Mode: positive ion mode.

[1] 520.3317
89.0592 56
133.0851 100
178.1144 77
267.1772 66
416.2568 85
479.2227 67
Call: [M+NH4]+ of C22H46O12, probably undecaethylene glycol, OCCOCCOCCOCCOCCOCCOCCOCCOCCOCCOCCO. Much of the strong signal is not assigned to this ion. Eluted at 737 s.

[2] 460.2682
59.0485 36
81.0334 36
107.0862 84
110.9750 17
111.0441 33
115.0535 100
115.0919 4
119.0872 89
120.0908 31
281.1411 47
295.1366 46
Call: Fragments with one fitting formula: 115.0535 C9H7+, 107.0862 C8H11+, 59.0485 C3H7O+. Eluted at 740 s.

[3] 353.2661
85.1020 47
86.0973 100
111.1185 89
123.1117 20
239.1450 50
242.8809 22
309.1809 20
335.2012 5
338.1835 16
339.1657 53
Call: Fragments with one fitting formula: 86.0973 C5H12N+, 85.1020 C6H13+. Often a marker: 86.0973 (leucine or isoleucine immonium); isomers are possible. Eluted at 756 s.

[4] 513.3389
237.1976 7
369.2227 10 C18H34NaO6+
505.5484 3
513.3408 100 precursor
Call: Tentative composition C26H50NaO8+. Eluted at 764 s.
Chance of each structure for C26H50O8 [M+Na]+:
0.18 bis[2-(2-butoxyethoxy)ethyl] decanedioate, CCCCOCCOCCOC(=O)CCCCCCCCC(=O)OCCOCCOCCCC
0.03 bis[1-(2-butoxyethoxy)ethyl] decanedioate, CCCCOCCOC(C)OC(=O)CCCCCCCCC(=O)OC(C)OCCOCCCC
0.79 none of these

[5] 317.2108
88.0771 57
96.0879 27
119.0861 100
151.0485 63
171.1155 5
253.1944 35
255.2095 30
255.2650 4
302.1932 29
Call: Tentative composition C20H29O3+. Much of the strong signal is not assigned to this ion. Eluted at 772 s.

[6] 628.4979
57.0698 16 C4H9+
87.0435 37 C4H7O2+
89.0600 77 C4H9O2+
99.1157 31 C7H15+
99.9859 12
117.0905 79 C6H13O2+
127.1448 16
133.0871 12
175.0962 29 C8H15O4+
177.1116 10 C8H17O4+
221.1384 12 C10H21O5+
239.1489 24 C10H23O6+
283.6975 5
285.2800 32 C18H37O2+
286.2769 34
415.2564 57
416.2582 7
487.5597 8
509.2532 7
590.4062 17
611.4720 71 C32H67O10+ loss of NH3
612.4777 70
612.5496 2
613.4832 18
613.6986 18
628.4979 100 precursor
Call: Likely formula C32H66O10 ([M+NH4]+, ion C32H70NO10+). Class: Organooxygen compounds. Eluted at 783 s.
Chance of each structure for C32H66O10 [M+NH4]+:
0.30 CCCCCCCCCCCCCCOCCOCCOCCOCCOCCOCCOCCOCCOCCO
0.06 CCCCCCCCCCCCOCC(CC)OCCOCCOCCOCCOCCOCCOCCOCCO
0.64 none of these

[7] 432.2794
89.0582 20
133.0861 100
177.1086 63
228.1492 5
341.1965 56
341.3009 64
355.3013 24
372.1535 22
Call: Tentative composition C18H42NO10+. The call may need more than this one scan. Much of the strong signal is not assigned to this ion. Eluted at 793 s.

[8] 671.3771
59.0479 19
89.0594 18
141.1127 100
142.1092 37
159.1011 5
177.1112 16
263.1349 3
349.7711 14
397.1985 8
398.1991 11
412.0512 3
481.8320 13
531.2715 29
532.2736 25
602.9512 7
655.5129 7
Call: Fragments with one fitting formula: 141.1127 C6H13N4+, 89.0594 C4H9O2+. Often a marker: 89.0594 (polyethylene glycol unit); isomers are possible. Eluted at 798 s.

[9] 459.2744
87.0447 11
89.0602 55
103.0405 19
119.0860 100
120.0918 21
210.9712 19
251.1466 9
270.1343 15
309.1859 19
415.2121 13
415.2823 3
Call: Fragments with one fitting formula: 119.0860 C9H11+, 89.0602 C4H9O2+, 87.0447 C4H7O2+. Often a marker: 89.0602 (polyethylene glycol unit); isomers are possible. Eluted at 828 s.

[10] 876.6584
71.0855 39 C5H11+
73.0628 8
85.1000 13
87.0453 32
89.0599 100 C4H9O2+
113.1313 18 C8H17+
117.0908 22 C6H13O2+
133.0907 16
318.8687 14
369.2311 11 C23H31NO3+•
508.6849 13
876.6704 4 precursor
Call: [M+NH4]+ of C44H90O15; a weak lead is CCCCCCCCCCCCCCCCOCCOCCOCCOCCOCCOCCOCCOCCOCCOCCOCCOCCOCCOCCO or something close to it. Class: Organooxygen compounds. Eluted at 829 s.
Chance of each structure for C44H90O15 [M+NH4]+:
0.58 CCCCCCCCCCCCCCCCOCCOCCOCCOCCOCCOCCOCCOCCOCCOCCOCCOCCOCCOCCO
0.42 none of these

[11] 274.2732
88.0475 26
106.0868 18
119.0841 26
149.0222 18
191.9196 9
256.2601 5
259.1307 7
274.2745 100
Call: Tentative composition C16H36NO2+. Eluted at 829 s.

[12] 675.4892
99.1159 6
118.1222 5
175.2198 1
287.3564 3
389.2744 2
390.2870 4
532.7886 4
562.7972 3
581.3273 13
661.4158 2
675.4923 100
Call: Fragments with one fitting formula: 118.1222 C6H16NO+, 99.1159 C7H15+. Eluted at 845 s.

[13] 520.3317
71.0846 41 C5H11+
101.0940 9
131.0701 29 C6H11O3+
133.0851 100 C6H13O3+
145.1206 4
175.0979 40 C11H13NO+•
183.0408 50
189.1474 61 C10H21O3+
221.1398 39 C13H19NO2+•
305.2435 13
385.2340 11
499.6006 8
503.3047 58 C22H47O12+ loss of NH3
Call: Tentative composition C22H50NO12+. Eluted at 880 s.

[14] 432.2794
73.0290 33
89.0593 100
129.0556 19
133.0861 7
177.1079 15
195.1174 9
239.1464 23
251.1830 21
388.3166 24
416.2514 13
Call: Fragments with one fitting formula: 133.0861 C6H13O3+, 89.0593 C4H9O2+, 73.0290 C3H5O2+. Often a marker: 89.0593 (polyethylene glycol unit); isomers are possible. Eluted at 905 s.

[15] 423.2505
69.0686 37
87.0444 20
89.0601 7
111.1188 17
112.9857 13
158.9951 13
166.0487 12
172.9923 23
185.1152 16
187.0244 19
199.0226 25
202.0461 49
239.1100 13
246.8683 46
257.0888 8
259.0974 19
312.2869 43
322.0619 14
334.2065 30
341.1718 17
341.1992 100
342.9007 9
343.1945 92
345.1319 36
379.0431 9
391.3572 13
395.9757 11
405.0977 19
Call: Fragments with one fitting formula: 89.0601 C4H9O2+, 87.0444 C4H7O2+. Eluted at 916 s.

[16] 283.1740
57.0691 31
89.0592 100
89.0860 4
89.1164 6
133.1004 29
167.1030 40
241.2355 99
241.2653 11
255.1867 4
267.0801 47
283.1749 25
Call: Tentatively Hexaethylene glycol, OCCOCCOCCOCCOCCOCCO (C12H26O7, [M+H]+). Much of the strong signal is not assigned to this ion. Eluted at 917 s.

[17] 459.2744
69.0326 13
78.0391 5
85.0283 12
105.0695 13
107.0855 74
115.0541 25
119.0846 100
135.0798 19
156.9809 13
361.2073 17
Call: Fragments with one fitting formula: 119.0846 C9H11+, 115.0541 C9H7+, 107.0855 C8H11+, 105.0695 C8H9+, 85.0283 C4H5O2+. Eluted at 926 s.

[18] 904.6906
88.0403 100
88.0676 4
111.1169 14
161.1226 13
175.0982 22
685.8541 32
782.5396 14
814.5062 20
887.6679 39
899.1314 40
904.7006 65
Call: Precursor loses NH3 to 887.6679. Fragments with one fitting formula: 111.1169 C8H15+. Eluted at 929 s.

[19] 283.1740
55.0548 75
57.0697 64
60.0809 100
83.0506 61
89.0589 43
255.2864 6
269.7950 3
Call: Fragments with one fitting formula: 89.0589 C4H9O2+, 60.0809 C3H10N+, 57.0697 C4H9+, 55.0548 C4H7+. Often a marker: 89.0589 (polyethylene glycol unit); isomers are possible. Eluted at 945 s.

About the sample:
Species: Tolypocladium inflatum
Instrument: 6545 Q-TOF LC/MS
Study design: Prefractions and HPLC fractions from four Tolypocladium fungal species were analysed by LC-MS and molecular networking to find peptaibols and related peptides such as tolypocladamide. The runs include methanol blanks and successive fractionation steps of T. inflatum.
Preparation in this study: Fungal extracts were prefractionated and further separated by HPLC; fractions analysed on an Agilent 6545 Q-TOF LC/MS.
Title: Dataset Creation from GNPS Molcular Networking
